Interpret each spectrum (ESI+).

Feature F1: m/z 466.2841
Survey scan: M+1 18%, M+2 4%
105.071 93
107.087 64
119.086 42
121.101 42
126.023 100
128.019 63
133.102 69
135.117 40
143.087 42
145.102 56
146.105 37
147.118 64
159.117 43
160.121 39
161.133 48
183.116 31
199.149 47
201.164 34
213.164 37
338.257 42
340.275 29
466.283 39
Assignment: Low-mass fragments fit 161.133 C12H17+, 159.117 C12H15+, 147.118 C11H15+, 145.102 C11H13+, 135.117 C10H15+, 133.102 C10H13+, 121.101 C9H13+, 119.086 C9H11+. Formula: undetermined. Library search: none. RT = 2.0 min Energy setting: 15.

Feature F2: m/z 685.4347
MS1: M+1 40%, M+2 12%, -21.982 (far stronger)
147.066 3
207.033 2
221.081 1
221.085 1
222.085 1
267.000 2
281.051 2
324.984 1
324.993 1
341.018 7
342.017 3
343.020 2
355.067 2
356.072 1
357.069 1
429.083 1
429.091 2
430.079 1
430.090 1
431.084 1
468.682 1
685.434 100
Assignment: Low-mass fragments fit 147.066 C6H11O4+. Formula: undetermined. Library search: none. RT = 1.3 min Energy setting: 15.

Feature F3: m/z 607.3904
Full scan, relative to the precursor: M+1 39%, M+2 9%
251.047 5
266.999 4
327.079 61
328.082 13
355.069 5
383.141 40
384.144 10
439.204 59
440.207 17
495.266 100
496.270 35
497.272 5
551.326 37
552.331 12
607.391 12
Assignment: Likely formula C38H55O4P ([M+H]+, ion C38H56O4P+). RT = 1.3 min Energy setting: 15.

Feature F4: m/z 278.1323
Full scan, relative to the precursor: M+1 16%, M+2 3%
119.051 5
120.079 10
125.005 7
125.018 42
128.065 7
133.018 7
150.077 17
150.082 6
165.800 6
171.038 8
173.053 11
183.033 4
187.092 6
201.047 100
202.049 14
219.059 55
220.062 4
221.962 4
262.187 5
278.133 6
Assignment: Neutral losses: C3H9N to 219.059. Low-mass fragments fit 150.077 C5H12NO4+. Formula: undetermined. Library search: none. RT = 7.0 min Energy setting: 15.

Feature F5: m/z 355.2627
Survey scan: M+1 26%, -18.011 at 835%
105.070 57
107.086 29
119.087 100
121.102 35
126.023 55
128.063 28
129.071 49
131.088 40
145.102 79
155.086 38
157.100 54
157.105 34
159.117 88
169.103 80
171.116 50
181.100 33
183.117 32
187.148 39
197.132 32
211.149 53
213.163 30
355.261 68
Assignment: The ion is C24H35O2+. This scan alone may not settle the call. RT = 2.7 min Energy setting: 15.

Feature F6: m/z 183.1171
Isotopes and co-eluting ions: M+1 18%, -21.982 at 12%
115.054 18 C9H7+ (loss of C5H8)
125.000 6
127.055 14 C10H7+ (loss of C4H8)
128.063 53 C10H8+•
129.070 18 C10H9+ (loss of C4H6)
141.071 54 C11H9+ (loss of C3H6)
142.075 16
142.079 23 C11H10+•
143.087 18 C11H11+ (loss of C3H4)
151.055 12
152.062 81
153.070 100 C12H9+ (loss of C2H6)
154.076 18
155.085 45 C12H11+ (loss of C2H4)
157.100 12
165.070 60
166.074 18
167.086 49 C13H11+ (loss of CH4)
168.094 40 C13H12+•
170.110 11 C13H14+•
181.102 11
183.117 26 precursor
Assignment: Tentative composition C14H15+. Possibly formed in the source. Estimated probability 0.78. RT = 3.1 min Energy setting: 15.

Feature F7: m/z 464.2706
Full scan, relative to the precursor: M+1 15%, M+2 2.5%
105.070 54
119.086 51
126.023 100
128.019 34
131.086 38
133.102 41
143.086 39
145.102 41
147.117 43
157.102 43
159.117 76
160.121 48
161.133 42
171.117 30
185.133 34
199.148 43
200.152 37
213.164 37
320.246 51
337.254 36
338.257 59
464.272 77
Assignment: Low-mass fragments fit 171.117 C13H15+, 161.133 C12H17+, 159.117 C12H15+, 157.102 C12H13+, 147.117 C11H15+, 145.102 C11H13+, 143.086 C11H11+, 133.102 C10H13+, 131.086 C10H11+, 119.086 C9H11+, 105.070 C8H9+. Formula: undetermined. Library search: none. RT = 2.2 min Energy setting: 15.

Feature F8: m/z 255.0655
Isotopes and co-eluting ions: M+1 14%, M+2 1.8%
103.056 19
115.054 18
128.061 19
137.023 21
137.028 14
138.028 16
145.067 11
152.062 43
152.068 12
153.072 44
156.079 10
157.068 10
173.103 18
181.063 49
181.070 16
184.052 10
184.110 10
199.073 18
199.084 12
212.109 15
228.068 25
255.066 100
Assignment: Low-mass fragments fit 115.054 C9H7+. Formula: undetermined. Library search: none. RT = 6.8 min Energy setting: 15.

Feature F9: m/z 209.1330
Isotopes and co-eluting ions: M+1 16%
141.071 8 C11H9+ (loss of C5H8)
152.063 11 C12H8+•
153.070 11 C12H9+ (loss of C4H8)
155.087 6 C12H11+ (loss of C4H6)
165.071 37 C13H9+ (loss of C3H8)
166.079 9
167.086 9 C13H11+ (loss of C3H6)
169.101 5 C13H13+ (loss of C3H4)
178.078 56
179.086 100 C14H11+ (loss of C2H6)
180.089 19
181.098 5
181.103 7
191.086 4
192.092 5
193.102 15 C15H13+ (loss of CH4)
194.109 21 C15H14+•
195.114 4
209.132 22 precursor
Assignment: Tentative composition C16H17+. Possibly formed in the source. Estimated probability 0.77. RT = 5.1 min Energy setting: 15.

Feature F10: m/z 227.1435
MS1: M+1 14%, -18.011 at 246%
115.055 45 C9H7+
128.063 79 C10H8+•
129.069 54
141.071 100 C11H9+ (loss of C5H10O)
142.078 60 C11H10+•
143.086 42 C11H11+ (loss of C5H8O)
152.064 42
153.071 68 C12H9+ (loss of C4H10O)
154.078 38 C12H10+•
155.085 65
155.090 30
156.093 52
157.102 45 C12H13+ (loss of C4H6O)
165.072 41
167.086 52 C13H11+ (loss of C3H8O)
169.102 43 C13H13+ (loss of C3H6O)
178.078 31
179.086 88 C14H11+ (loss of C2H8O)
181.102 31 C14H13+ (loss of C2H6O)
183.118 62 C14H15+ (loss of C2H4O)
194.109 38 C15H14+•
209.135 26
Assignment: Tentative composition C16H19O+. Estimated probability 0.75. RT = 3.0 min Energy setting: 15.

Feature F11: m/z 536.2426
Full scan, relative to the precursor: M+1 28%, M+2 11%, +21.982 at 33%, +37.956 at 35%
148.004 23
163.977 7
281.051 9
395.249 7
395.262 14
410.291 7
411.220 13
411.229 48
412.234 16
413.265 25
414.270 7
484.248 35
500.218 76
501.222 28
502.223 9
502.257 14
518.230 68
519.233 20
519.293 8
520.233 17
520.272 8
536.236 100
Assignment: Neutral losses: H2S to 502.257. Formula: undetermined. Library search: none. RT = 6.6 min Energy setting: 15.

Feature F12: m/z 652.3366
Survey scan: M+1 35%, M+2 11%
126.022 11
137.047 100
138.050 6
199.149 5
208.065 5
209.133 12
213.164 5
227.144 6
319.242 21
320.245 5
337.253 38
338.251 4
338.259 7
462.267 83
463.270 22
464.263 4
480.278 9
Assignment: Low-mass fragments fit 137.047 C5H5N4O+. Formula candidates: C31H50N5O8S+, score 0.10. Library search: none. RT = 4.5 min Energy setting: 15.

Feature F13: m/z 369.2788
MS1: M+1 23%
105.071 40 C8H9+
107.086 24 C8H11+
119.086 41 C9H11+
129.072 25
131.087 40 C10H11+
133.102 25 C10H13+
143.086 36 C11H11+
145.102 61 C11H13+
147.117 23 C11H15+
157.102 38 C12H13+
159.117 39 C12H15+
161.133 16 C12H17+
169.102 18 C13H13+
171.117 30 C13H15+
183.118 25 C14H15+
185.133 30 C14H17+
199.148 31 C15H19+
201.164 17 C15H21+
213.163 40
239.180 25 C18H23+
319.243 17 C24H31+ (loss of CH6O2)
369.278 100 precursor
Assignment: Likely formula C25H40O4 ([M+H-2H2O]+, ion C25H37O2+). Class: Steroids and steroid derivatives. Estimated probability 0.78. RT = 1.5 min Energy setting: 15.

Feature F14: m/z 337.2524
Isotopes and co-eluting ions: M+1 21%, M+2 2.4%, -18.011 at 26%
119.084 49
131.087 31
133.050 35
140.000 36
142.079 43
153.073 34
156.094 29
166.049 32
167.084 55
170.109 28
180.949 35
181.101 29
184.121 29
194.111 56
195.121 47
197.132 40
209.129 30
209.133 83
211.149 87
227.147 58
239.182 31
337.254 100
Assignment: Low-mass fragments fit 131.087 C10H11+. Formula: undetermined. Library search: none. RT = 7.7 min Energy setting: 15.

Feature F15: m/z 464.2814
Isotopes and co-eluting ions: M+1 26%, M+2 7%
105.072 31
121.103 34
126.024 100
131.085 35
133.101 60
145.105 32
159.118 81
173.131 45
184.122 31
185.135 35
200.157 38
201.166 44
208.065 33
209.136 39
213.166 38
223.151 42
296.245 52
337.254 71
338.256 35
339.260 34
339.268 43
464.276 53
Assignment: Low-mass fragments fit 159.118 C12H15+. Formula: undetermined. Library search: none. RT = 7.7 min Energy setting: 15.

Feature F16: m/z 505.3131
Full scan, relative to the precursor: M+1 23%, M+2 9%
123.045 1 C7H7O2+
165.052 1
505.313 100 precursor
Assignment: Tentative composition C24H50KO8+. This ion alone may not settle the call. Estimated probability 0.72. RT = 1.4 min Energy setting: 15.

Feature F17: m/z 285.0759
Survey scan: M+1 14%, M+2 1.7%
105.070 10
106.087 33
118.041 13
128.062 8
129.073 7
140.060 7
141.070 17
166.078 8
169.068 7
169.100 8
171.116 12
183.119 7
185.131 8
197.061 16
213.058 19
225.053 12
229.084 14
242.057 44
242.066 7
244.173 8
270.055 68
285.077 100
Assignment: The ion is C16H13O5+. RT = 1.4 min Energy setting: 15.

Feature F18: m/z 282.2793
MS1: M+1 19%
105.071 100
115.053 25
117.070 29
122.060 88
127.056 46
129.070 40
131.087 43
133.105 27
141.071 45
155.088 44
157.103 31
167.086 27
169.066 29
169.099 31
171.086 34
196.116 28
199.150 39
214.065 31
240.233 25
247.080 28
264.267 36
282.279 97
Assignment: Tentative composition C18H36NO+. Some main peaks are unassigned, so the spectrum may be mixed. RT = 1.6 min Energy setting: 15.

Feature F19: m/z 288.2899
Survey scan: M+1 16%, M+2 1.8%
105.071 1
106.087 25 C4H12NO2+
107.088 2
111.081 1 C7H11O+
119.086 2
121.101 2 C9H13+
129.067 2
130.081 1
131.088 2
133.066 1
136.112 1
138.090 1
142.085 1
145.100 1
159.115 3
197.132 2
233.083 2
249.168 1
250.971 1
270.282 2
272.747 2
288.290 100 precursor
Assignment: Tentative composition C17H38NO2+. Estimated probability 0.84. RT = 1.4 min Energy setting: 15.
Structure candidates for C17H34O2 [M+NH4]+, most likely first: Methyl hexadecanoate, CCCCCCCCCCCCCCCC(=O)OC, p=0.16 | FA 17:0, CCCCCCCCCCCCCCCCC(=O)O, p=0.05 | other, p=0.79

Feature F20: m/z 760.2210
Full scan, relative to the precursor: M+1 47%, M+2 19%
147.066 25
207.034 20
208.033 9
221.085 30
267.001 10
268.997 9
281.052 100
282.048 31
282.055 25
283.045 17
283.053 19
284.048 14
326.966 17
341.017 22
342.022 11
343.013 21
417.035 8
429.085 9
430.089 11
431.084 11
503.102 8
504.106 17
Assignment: Reads as siloxane background ion. Estimated probability 0.95. RT = 0.2 min Energy setting: 15.

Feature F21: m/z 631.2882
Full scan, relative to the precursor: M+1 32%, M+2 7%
107.086 10 C8H11+
112.897 9
165.042 9 C6H10KN2O+
196.026 11
206.048 11
213.129 9 C15H17O+
232.057 9 C7H10N3O6+
234.188 10
293.058 12 C16H14KO3+
295.138 9
351.398 10
411.231 12
431.188 17
438.791 15
459.034 18
508.210 16
508.225 24
572.207 11
576.244 18
576.371 15
587.281 10
631.295 100 precursor
Assignment: Tentative composition C33H44KN4O6+. Class: Tetrapyrroles and derivatives. This ion alone may not settle the call. Estimated probability 0.84. RT = 7.4 min Energy setting: 15.

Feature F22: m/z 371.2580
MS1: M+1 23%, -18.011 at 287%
105.071 57 C8H9+
117.071 24 C9H9+
119.087 46 C9H11+
129.070 27 C10H9+
131.086 48 C10H11+
133.102 46 C10H13+
143.086 46 C11H11+
145.102 57 C11H13+
147.118 33 C11H15+
157.102 51 C12H13+
159.118 66 C12H15+
169.101 34 C13H13+
171.118 32 C13H15+
183.118 36 C14H15+
185.133 33 C14H17+
197.132 35
199.148 47 C15H19+
211.149 31 C16H19+
213.164 36 C16H21+
239.179 39
353.248 41 C24H33O2+ (loss of H2O)
355.263 100
Assignment: The ion is C24H35O3+. Class: Steroids and steroid derivatives. Estimated probability 0.98. RT = 5.3 min Energy setting: 15.

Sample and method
Mass spectrometer: Waters SYNAPT G2-S
